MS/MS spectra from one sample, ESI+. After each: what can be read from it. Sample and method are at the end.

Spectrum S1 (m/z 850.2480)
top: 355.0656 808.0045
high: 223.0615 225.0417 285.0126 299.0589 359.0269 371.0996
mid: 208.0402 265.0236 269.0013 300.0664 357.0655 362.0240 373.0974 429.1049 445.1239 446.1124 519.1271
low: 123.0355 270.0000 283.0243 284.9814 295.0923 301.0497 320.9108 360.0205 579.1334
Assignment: Likely siloxane background ion. A better scan would help confirm this. It comes off at 13.4 min.

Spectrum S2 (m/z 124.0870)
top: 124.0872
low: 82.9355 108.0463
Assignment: Tentative composition C6H10N3+. A better scan would help confirm this. It comes off at 13.8 min.

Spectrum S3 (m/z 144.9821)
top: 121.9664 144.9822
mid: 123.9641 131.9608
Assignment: Likely inorganic or metal-containing ion. It comes off at 13.8 min.

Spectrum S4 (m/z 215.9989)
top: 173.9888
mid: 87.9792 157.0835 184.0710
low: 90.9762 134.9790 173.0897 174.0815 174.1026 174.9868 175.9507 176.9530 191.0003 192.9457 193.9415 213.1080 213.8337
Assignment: Likely inorganic or metal-containing ion. A better scan would help confirm this. It comes off at 14.0 min.

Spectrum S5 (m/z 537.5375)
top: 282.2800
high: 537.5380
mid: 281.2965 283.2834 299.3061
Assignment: Tentatively N-[2-(hexadecanoylamino)ethyl]hexadecanamide, CCCCCCCCCCCCCCCC(=O)NCCNC(=O)CCCCCCCCCCCCCCC or a related isomer (C34H68N2O2, [M+H]+). It comes off at 14.3 min.
Candidates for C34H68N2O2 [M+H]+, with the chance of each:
- N-[2-(hexadecanoylamino)ethyl]hexadecanamide, CCCCCCCCCCCCCCCC(=O)NCCNC(=O)CCCCCCCCCCCCCCC: 0.65
- other: 0.35
Annotated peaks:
- 281.2965 C18H37N2+
- 282.2800 C18H36NO+
- 299.3061 C18H39N2O+
- 537.5380 C34H69N2O2+ precursor

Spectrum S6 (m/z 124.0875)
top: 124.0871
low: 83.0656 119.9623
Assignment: Tentative composition C6H10N3+. A better scan would help confirm this. It comes off at 14.3 min.

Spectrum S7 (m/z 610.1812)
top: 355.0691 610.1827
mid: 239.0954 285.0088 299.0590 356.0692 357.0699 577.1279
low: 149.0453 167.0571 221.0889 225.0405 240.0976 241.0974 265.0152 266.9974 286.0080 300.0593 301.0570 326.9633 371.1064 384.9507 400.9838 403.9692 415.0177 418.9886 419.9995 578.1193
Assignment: Likely siloxane background ion. It comes off at 14.3 min.

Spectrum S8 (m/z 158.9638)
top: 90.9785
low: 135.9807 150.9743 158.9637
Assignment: Likely inorganic or metal-containing ion. A better scan would help confirm this. It comes off at 14.5 min.

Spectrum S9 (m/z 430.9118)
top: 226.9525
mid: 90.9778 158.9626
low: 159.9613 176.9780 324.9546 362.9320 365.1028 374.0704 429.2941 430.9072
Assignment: Likely inorganic or metal-containing ion. It comes off at 14.6 min.

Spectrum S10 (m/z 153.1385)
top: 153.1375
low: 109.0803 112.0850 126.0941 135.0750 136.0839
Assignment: Tentative composition C9H17N2+. A better scan would help confirm this. It comes off at 14.6 min.

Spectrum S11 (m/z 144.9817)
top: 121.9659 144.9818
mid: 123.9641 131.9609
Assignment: Likely inorganic or metal-containing ion. It comes off at 14.6 min.

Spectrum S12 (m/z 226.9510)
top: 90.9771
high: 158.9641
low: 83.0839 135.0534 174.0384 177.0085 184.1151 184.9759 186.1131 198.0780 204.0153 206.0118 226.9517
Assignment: Likely salt cluster ion: C3HO4F3Na3+. It comes off at 14.6 min.

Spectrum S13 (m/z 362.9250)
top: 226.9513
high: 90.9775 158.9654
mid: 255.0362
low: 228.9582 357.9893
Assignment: Likely inorganic or metal-containing ion. It comes off at 14.6 min.

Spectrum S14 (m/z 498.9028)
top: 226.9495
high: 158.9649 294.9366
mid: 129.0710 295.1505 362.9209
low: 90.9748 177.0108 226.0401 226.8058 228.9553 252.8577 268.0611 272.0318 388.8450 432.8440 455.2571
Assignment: Likely inorganic or metal-containing ion. It comes off at 14.6 min.

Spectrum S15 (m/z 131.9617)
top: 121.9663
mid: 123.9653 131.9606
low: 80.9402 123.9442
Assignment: Likely inorganic or metal-containing ion. A better scan would help confirm this. It comes off at 14.6 min.

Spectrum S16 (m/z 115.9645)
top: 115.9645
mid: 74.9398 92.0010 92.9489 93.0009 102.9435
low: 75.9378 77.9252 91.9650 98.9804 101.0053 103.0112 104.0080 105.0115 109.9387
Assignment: Likely inorganic or metal-containing ion. A better scan would help confirm this. It comes off at 14.7 min.

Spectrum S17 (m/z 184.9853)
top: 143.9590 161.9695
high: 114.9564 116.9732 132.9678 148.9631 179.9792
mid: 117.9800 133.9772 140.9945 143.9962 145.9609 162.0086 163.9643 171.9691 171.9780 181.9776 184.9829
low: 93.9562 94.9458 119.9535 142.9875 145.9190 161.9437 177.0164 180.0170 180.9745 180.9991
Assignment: Likely inorganic or metal-containing ion. A better scan would help confirm this. It comes off at 14.7 min.

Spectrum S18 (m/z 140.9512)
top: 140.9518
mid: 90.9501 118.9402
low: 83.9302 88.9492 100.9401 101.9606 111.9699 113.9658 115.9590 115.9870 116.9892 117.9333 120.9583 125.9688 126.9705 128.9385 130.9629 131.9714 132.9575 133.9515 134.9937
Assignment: Likely inorganic or metal-containing ion. A better scan would help confirm this. It comes off at 14.7 min.

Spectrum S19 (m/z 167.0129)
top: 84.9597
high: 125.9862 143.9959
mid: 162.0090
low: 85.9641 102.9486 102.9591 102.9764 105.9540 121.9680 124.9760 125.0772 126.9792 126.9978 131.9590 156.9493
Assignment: Likely calcium adduct ion: CaC5H7N2O2+. A better scan would help confirm this. It comes off at 14.7 min.

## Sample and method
Species: Citrus sinensis
MS platform: maXis 4G
Extract: ethanol (100%)
Material: leaf
Dataset: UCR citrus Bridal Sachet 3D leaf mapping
Keywords: citrus, orange, HLB, greening, leaf
Repository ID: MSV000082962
